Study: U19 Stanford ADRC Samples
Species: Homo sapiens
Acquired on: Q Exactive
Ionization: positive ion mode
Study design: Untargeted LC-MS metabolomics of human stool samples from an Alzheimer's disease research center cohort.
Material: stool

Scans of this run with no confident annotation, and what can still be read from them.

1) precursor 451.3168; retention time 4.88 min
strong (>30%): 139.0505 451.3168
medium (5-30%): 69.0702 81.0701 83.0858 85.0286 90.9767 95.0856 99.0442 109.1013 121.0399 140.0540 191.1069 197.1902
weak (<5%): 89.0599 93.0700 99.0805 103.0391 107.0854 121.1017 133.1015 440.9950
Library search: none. Formula: undetermined. Fragments with one fitting formula: 139.0505 C6H7N2O2+, 95.0856 C7H11+, 85.0286 C4H5O2+, 83.0858 C6H11+, 81.0701 C6H9+.

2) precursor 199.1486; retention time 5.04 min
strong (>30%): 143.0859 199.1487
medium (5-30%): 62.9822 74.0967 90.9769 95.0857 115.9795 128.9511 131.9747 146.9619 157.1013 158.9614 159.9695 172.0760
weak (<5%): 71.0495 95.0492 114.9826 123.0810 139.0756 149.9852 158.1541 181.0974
Best ion formula, uncertain: C15H19+. Possibly formed in the source.

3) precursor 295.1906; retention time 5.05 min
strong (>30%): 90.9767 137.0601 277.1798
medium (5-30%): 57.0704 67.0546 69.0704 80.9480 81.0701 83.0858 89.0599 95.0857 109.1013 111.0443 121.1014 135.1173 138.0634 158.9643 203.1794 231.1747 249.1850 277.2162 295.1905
Tentatively 6-Gingerol, CCCCCC(O)CC(=O)CCc1ccc(O)c(OC)c1 or a related isomer (C17H26O4, [M+H]+).
Possible structures for C17H26O4 [M+H]+ (probability): 6-Gingerol, CCCCCC(O)CC(=O)CCc1ccc(O)c(OC)c1 0.35; Nordihydrocapsiate, COc1cc(COC(=O)CCCCCC(C)C)ccc1O 0.04; other 0.61
